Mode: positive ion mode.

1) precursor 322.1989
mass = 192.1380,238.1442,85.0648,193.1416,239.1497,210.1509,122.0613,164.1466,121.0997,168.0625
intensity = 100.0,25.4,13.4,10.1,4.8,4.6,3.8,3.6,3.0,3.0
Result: Candidate ion formulas, none certain: C18H28NO4+, score 0.72. Under C18H28NO4+: peaks explained: 238.1442 C13H20NO3+, 210.1509 C12H20NO2+, 192.1380 C12H18NO+, 85.0648 C5H9O+. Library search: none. RT = 11.4 min

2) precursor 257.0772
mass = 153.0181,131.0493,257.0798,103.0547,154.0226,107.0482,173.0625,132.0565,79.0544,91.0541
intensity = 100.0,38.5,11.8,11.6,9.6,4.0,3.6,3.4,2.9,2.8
ann = C7H5O4+,C9H7O+,C15H13O4+ precursor,C8H7+,-,C7H7O+,-,-,-,-
Result: Likely formula C15H12O4 ([M+H]+, ion C15H13O4+). RT = 11.8 min.
Candidates for C15H12O4 [M+H]+, with the chance of each: 0.12 O=C1CC(=C2C=CCC=C2)Oc2cc(O)cc(O)c21 (in silico); 0.08 O=C1C=C(O)CC(=O)C1=C(O)C=Cc1ccccc1 (in silico); 0.80 other

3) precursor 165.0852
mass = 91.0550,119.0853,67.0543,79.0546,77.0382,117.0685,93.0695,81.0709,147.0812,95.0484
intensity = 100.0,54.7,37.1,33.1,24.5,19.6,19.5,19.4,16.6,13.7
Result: Formula: undetermined. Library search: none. RT = 11.7 min

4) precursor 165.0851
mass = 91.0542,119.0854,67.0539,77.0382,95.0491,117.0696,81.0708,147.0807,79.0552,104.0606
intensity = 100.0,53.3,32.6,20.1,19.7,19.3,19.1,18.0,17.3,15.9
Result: Formula: undetermined. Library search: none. RT = 11.8 min

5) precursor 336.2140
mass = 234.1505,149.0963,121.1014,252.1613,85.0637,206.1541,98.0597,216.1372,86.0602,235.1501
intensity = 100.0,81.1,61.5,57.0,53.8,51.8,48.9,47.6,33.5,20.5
ann = C14H20NO2+,C10H13O+,C9H13+,C14H22NO3+,C5H9O+,C13H20NO+,C5H8NO+,C14H18NO+,C4H8NO+,C18H19+
Result: Ion formula probably C19H30NO4+. RT = 11.6 min

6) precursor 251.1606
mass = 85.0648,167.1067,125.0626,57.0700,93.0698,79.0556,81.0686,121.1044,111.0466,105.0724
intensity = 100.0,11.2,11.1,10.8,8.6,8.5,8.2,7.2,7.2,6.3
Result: By mass alone: 79.0556 C6H7+, 57.0700 C4H9+. Candidate ion formulas, none certain: C15H23O3+, score 0.17. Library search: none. RT = 13.1 min

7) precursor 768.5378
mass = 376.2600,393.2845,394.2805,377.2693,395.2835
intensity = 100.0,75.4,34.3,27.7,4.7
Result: Ion formula probably C42H70N7O6+. This ion alone may not settle the call. RT = 12.9 min

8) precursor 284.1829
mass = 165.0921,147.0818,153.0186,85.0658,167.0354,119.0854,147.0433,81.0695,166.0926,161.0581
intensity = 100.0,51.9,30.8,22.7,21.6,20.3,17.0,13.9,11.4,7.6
ann = C10H13O2+,C10H11O+,C7H5O4+,C5H9O+,-,C9H11+,C9H7O2+,C6H9+,-,-
Result: Likely formula C15H22O4 ([M+NH4]+, ion C15H26NO4+). RT = 11.7 min

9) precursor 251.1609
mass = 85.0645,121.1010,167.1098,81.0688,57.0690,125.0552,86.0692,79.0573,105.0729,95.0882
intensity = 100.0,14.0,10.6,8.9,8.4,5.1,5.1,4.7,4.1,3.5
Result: By mass alone: 57.0690 C4H9+. Candidate ion formulas, none certain: C15H23O3+, score 0.21. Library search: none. RT = 12.4 min

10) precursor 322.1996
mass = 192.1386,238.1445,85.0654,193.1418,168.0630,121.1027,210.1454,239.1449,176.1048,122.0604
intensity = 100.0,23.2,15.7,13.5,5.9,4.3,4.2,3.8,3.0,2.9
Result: Candidate ion formulas, none certain: C18H28NO4+, score 0.90. Top candidate: [M+H]+ of C18H27NO4. Under C18H28NO4+: fragments: 238.1445 C13H20NO3+, 192.1386 C12H18NO+, 121.1027 C9H13+, 85.0654 C5H9O+. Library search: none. RT = 11.9 min

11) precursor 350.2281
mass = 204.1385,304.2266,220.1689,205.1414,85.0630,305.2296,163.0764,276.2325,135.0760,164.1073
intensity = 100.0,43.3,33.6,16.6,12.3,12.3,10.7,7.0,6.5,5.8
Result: Losses from the precursor: CH2O2 to 304.2266. Formula: undetermined. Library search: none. RT = 12.5 min

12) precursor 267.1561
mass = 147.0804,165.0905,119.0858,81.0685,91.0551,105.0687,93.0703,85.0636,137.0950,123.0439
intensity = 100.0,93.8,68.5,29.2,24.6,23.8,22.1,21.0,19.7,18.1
ann = C10H11O+,C10H13O2+,C9H11+,C6H9+,C7H7+,C8H9+,C7H9+,C5H9O+,C9H13O+,C7H7O2+
Result: Ion formula probably C15H23O4+. RT = 11.7 min

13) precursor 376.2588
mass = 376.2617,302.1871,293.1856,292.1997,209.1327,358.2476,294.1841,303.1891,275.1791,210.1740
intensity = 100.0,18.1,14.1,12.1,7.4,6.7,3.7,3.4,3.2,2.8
ann = C21H34N3O3+ precursor,C17H24N3O2+,C16H25N2O3+,C16H26N3O2+,-,C21H32N3O2+,-,-,C16H23N2O2+,-
Result: [M+H]+ of C21H33N3O3, probably CC(C)(C)C(=O)Nc1cc(NC(=O)C(C)(C)C)cc(NC(=O)C(C)(C)C)c1. RT = 12.8 min.
Candidates for C21H33N3O3 [M+H]+, with the chance of each: 0.75 CC(C)(C)C(=O)Nc1cc(NC(=O)C(C)(C)C)cc(NC(=O)C(C)(C)C)c1; 0.25 other

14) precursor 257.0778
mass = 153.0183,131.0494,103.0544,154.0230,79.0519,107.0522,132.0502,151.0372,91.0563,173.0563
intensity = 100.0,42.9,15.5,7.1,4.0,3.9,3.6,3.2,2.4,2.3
ann = C7H5O4+,C9H7O+,C8H7+,-,-,-,-,-,-,-
Result: Likely formula C15H12O4 ([M+H]+, ion C15H13O4+). RT = 11.8 min.
Candidates for C15H12O4 [M+H]+, with the chance of each: 0.12 O=C1CC(=C2C=CCC=C2)Oc2cc(O)cc(O)c21 (in silico); 0.08 O=C1C=C(O)CC(=O)C1=C(O)C=Cc1ccccc1 (in silico); 0.80 other

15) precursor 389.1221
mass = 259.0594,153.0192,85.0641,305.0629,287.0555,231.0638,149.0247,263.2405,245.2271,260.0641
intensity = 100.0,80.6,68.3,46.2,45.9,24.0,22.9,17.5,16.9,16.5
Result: Formula: undetermined. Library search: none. RT = 11.8 min

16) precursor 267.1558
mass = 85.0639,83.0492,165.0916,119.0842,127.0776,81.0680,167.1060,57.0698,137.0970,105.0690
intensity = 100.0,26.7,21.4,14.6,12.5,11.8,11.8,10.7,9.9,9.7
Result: By mass alone: 57.0698 C4H9+. Candidate ion formulas, none certain: C15H23O4+, score 0.21. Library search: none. RT = 13.1 min

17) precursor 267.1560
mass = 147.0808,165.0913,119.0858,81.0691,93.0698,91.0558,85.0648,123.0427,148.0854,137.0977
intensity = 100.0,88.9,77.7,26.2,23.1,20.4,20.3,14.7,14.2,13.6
ann = C10H11O+,C10H13O2+,C9H11+,C6H9+,C7H9+,C7H7+,C5H9O+,C7H7O2+,-,C9H13O+
Result: Ion formula probably C15H23O4+. RT = 11.8 min

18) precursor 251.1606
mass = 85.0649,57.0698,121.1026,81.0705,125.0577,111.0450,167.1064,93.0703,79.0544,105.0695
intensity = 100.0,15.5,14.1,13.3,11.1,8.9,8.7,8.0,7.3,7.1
ann = C5H9O+,C4H9+,C9H13+,C6H9+,-,C6H7O2+,C10H15O2+,C7H9+,C6H7+,C8H9+
Result: Ion formula probably C15H23O3+. This spectrum alone may not be enough to confirm it. RT = 12.4 min

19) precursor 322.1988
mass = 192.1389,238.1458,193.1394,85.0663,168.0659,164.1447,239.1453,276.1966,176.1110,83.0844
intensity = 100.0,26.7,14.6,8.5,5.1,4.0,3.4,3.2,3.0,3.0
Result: Candidate ion formulas, none certain: C18H28NO4+, score 0.88. Top candidate: [M+H]+ of C18H27NO4. Under C18H28NO4+: main product ions: 238.1458 C13H20NO3+, 192.1389 C12H18NO+, 168.0659 C8H10NO3+, 85.0663 C5H9O+. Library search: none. RT = 11.3 min

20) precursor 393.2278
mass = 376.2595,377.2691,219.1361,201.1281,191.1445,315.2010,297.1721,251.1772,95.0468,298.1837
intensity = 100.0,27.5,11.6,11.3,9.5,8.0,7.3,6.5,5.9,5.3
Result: Ion formula probably C22H33O6+. Possibly formed in the source. Much of the strong signal is not assigned to this ion. RT = 13.2 min

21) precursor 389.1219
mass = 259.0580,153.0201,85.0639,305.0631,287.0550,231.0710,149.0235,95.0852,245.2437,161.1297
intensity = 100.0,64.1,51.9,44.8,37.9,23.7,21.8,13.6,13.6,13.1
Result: Formula: undetermined. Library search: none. RT = 11.8 min

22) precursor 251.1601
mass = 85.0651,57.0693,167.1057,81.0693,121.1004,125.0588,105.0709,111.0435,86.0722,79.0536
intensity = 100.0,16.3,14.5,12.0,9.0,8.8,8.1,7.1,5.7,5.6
ann = C5H9O+,C4H9+,C10H15O2+,C6H9+,C9H13+,C7H9O2+,C8H9+,C6H7O2+,-,C6H7+
Result: Ion formula probably C15H23O3+. This spectrum alone may not be enough to confirm it. RT = 12.4 min

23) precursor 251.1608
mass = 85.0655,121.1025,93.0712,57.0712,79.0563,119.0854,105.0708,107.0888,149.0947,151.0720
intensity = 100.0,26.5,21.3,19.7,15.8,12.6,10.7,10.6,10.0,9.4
ann = C5H9O+,C9H13+,C7H9+,C4H9+,C6H7+,C9H11+,C8H9+,-,C10H13O+,-
Result: Ion formula probably C15H23O3+. This spectrum alone may not be enough to confirm it. RT = 12.3 min

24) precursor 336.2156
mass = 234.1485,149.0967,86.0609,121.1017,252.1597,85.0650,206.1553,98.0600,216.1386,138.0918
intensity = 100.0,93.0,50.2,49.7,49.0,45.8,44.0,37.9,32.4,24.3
ann = C14H20NO2+,C10H13O+,C4H8NO+,C9H13+,C14H22NO3+,C5H9O+,C13H20NO+,C5H8NO+,C14H18NO+,C8H12NO+
Result: Ion formula probably C19H30NO4+. RT = 11.5 min

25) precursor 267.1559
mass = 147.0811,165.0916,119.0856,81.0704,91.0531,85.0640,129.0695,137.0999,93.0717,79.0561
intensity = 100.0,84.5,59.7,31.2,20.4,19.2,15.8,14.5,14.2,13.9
ann = C10H11O+,C10H13O2+,C9H11+,C6H9+,C7H7+,C5H9O+,C10H9+,-,C7H9+,C6H7+
Result: Ion formula probably C15H23O4+. RT = 11.7 min

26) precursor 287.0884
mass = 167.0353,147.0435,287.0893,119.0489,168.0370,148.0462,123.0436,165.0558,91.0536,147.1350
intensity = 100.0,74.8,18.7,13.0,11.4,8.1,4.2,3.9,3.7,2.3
ann = C8H7O4+,C9H7O2+,C16H15O5+ precursor,C8H7O+,-,-,C7H7O2+,-,-,-
Result: [M+H]+ of C16H14O5, probably Sakuranetin, COc1cc(O)c2c(c1)OC(c1ccc(O)cc1)CC2=O. Likely class: Flavonoids. RT = 11.6 min.
Candidates for C16H14O5 [M+H]+, with the chance of each: 0.74 Sakuranetin, COc1cc(O)c2c(c1)OC(c1ccc(O)cc1)CC2=O; 0.26 other

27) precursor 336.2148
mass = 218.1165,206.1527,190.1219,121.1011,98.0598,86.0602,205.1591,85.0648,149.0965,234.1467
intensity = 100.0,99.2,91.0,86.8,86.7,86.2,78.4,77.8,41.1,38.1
ann = C13H16NO2+,C13H20NO+,C12H16NO+,C9H13+,C5H8NO+,C4H8NO+,C14H21O+,C5H9O+,C10H13O+,C14H20NO2+
Result: Ion formula probably C19H30NO4+. RT = 11.3 min

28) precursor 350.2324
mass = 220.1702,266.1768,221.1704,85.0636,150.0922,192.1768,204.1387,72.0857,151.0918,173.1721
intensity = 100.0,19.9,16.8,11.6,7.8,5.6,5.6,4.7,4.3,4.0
ann = C14H22NO+,C15H24NO3+,-,C5H9O+,C9H12NO+,C13H22N+,C13H18NO+,-,-,-
Result: Ion formula probably C20H32NO4+. RT = 12.9 min

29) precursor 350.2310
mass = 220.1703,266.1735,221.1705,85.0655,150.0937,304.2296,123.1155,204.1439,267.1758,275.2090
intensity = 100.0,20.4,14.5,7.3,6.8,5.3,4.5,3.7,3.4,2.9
ann = C14H22NO+,C15H24NO3+,-,C5H9O+,-,C19H30NO2+,C9H15+,-,-,-
Result: Ion formula probably C20H32NO4+. RT = 12.9 min

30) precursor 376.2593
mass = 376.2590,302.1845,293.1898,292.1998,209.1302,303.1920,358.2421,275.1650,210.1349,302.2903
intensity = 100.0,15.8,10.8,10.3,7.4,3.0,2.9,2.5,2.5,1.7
ann = C21H34N3O3+ precursor,C17H24N3O2+,-,C16H26N3O2+,C11H17N2O2+,-,-,C17H23O3+,-,-
Result: [M+H]+ of C21H33N3O3, probably CC(C)(C)C(=O)Nc1cc(NC(=O)C(C)(C)C)cc(NC(=O)C(C)(C)C)c1. RT = 12.8 min.
Candidates for C21H33N3O3 [M+H]+, with the chance of each: 0.74 CC(C)(C)C(=O)Nc1cc(NC(=O)C(C)(C)C)cc(NC(=O)C(C)(C)C)c1; 0.26 other

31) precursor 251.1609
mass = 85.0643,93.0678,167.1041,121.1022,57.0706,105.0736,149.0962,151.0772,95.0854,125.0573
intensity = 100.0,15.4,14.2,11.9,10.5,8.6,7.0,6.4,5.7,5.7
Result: By mass alone: 121.1022 C9H13+, 57.0706 C4H9+. Candidate ion formulas, none certain: C15H23O3+, score 0.21. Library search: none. RT = 12.4 min

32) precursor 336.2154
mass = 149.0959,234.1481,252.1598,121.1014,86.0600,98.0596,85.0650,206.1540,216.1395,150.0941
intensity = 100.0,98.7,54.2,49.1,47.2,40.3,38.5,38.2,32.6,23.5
ann = C10H13O+,C14H20NO2+,C14H22NO3+,C9H13+,C4H8NO+,C5H8NO+,C5H9O+,C13H20NO+,C14H18NO+,-
Result: Ion formula probably C19H30NO4+. RT = 11.5 min

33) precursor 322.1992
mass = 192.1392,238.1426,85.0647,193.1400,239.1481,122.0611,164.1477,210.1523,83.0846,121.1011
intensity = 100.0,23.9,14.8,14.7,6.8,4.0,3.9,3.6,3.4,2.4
ann = C12H18NO+,C13H20NO3+,C5H9O+,-,-,-,-,-,-,-
Result: Composition C18H28NO4+; not identified further. This scan alone may not settle the call. RT = 11.9 min

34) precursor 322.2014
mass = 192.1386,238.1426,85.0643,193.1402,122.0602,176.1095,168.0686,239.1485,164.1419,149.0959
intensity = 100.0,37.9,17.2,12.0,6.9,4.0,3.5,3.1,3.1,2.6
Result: Candidate ion formulas, none certain: C18H28NO4+, score 0.78. Top candidate: [M+H]+ of C18H27NO4. Under C18H28NO4+: peaks explained: 238.1426 C13H20NO3+, 192.1386 C12H18NO+, 122.0602 C7H8NO+, 85.0643 C5H9O+. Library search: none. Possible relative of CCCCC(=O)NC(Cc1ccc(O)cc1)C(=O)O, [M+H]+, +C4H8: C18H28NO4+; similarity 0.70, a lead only. RT = 11.4 min

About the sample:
Species: Myoporum bateae
MS platform: micrOTOF-Q II
Preparation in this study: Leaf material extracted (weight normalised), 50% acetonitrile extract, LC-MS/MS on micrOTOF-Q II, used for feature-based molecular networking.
Setting: southeastern temperate
Phylogenetic clade: ag
Material: leaf extract
Title: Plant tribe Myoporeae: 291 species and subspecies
